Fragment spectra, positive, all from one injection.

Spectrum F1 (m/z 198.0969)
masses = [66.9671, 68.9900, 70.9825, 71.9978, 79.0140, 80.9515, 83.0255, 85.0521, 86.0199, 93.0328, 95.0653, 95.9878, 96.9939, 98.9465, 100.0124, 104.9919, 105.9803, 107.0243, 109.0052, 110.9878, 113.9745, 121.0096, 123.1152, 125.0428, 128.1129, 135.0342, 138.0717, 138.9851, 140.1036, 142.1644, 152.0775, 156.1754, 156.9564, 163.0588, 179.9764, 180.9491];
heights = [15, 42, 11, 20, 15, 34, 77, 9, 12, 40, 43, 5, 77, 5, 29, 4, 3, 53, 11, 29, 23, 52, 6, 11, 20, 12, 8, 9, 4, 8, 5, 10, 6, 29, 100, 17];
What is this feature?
Mass differences fit H2O + NH3 to 163.0588. Elutes at 19.9 min. Collision energy 35.

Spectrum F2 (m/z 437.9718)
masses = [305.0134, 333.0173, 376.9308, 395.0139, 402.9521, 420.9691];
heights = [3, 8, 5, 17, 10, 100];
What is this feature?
Likely inorganic or metal-containing ion. Elutes at 20.9 min. Collision energy 35.

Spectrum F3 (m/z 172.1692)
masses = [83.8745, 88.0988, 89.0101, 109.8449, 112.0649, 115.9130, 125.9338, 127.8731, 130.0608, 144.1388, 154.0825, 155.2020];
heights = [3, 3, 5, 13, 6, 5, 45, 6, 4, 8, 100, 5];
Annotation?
Best ion formula, uncertain: C10H22NO+. This scan alone may not settle the call. Some main peaks are unassigned, so the spectrum may be mixed. Elutes at 20.2 min. Collision energy 35.

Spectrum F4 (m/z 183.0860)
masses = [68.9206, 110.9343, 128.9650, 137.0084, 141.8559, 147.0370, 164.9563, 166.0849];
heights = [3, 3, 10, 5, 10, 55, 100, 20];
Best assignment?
Best ion formula, uncertain: C6H15O6+. Some main peaks are unassigned, so the spectrum may be mixed. Elutes at 20.0 min. Collision energy 35.

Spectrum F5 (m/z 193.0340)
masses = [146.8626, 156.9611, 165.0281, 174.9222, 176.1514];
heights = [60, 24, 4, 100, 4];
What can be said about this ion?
Likely inorganic or metal-containing ion. The spectrum may be mixed. Elutes at 20.9 min. Collision energy 35.

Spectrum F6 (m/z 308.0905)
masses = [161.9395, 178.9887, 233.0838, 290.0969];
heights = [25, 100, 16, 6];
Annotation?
Ranked ion formulas (unconfirmed): C10H18N3O6S+ (63% of fragment height). Elutes at 20.6 min. Collision energy 35.

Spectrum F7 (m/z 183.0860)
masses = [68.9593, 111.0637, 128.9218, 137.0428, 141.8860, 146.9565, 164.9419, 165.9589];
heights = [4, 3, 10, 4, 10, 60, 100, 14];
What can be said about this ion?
Best ion formula, uncertain: C6H15O6+. Some main peaks are unassigned, so the spectrum may be mixed. Elutes at 20.5 min. Collision energy 35.

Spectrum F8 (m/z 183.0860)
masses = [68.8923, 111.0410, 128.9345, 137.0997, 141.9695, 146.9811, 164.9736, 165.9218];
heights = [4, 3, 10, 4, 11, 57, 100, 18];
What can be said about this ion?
Best ion formula, uncertain: C6H15O6+. This scan alone may not settle the call. Some main peaks are unassigned, so the spectrum may be mixed. Elutes at 20.0 min. Collision energy 35.

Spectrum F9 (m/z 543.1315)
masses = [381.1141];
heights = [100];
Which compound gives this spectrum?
Ranked ion formulas (unconfirmed): C17H28N4O14P+ (84% of fragment height). Elutes at 20.3 min. Collision energy 35.

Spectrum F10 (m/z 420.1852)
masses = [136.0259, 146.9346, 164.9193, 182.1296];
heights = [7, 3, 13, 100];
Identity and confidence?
No annotation. Elutes at 21.2 min. Collision energy 35.

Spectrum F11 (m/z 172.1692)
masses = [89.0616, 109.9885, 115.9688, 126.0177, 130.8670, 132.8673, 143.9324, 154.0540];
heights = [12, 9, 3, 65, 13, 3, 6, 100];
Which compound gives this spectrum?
Best ion formula, uncertain: C10H22NO+. Some main peaks are unassigned, so the spectrum may be mixed. Elutes at 21.2 min. Collision energy 35.

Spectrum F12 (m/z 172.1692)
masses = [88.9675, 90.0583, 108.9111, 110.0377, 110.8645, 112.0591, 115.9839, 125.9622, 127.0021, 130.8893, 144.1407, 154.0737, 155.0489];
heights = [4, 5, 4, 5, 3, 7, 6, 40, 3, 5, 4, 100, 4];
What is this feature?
Best ion formula, uncertain: C10H22NO+. Some main peaks are unassigned, so the spectrum may be mixed. The spectrum may be mixed. Elutes at 20.3 min. Collision energy 35.

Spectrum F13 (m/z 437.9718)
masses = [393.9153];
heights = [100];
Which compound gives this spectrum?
Likely inorganic or metal-containing ion. Elutes at 20.8 min. Collision energy 35.

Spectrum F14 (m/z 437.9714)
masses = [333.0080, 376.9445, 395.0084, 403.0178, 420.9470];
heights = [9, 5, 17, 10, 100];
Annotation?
Ranked ion formulas (unconfirmed): C11H8N3O14S+ (55% of fragment height). Elutes at 21.0 min. Collision energy 35.

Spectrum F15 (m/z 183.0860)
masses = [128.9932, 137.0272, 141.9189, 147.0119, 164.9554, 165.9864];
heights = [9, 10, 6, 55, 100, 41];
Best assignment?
Best ion formula, uncertain: C6H15O6+. Some main peaks are unassigned, so the spectrum may be mixed. Elutes at 20.9 min. Collision energy 35.

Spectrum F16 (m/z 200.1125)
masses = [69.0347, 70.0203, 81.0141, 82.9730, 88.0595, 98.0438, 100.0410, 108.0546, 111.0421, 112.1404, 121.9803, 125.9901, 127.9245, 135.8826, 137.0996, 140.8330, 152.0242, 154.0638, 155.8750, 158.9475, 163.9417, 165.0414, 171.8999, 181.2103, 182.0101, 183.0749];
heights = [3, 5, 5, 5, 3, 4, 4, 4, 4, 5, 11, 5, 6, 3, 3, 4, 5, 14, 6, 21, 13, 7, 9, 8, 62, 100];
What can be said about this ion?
Best ion formula, uncertain: C6H18NO6+. This ion alone may not settle the call. Some main peaks are unassigned, so the spectrum may be mixed. Elutes at 20.1 min. Collision energy 35.

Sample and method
Listed for the study as a whole: Petroselinum crispum, blank sample
Mass spectrometer: LTQ-FT (Thermo Fisher Scientific)
Sample: treatment: greenhouse grown, 34S labeled; cultivar: Paramount; tissue: shoot; organism: Petroselinum crispum
Data set: LC-MS analysis of parsley
Repository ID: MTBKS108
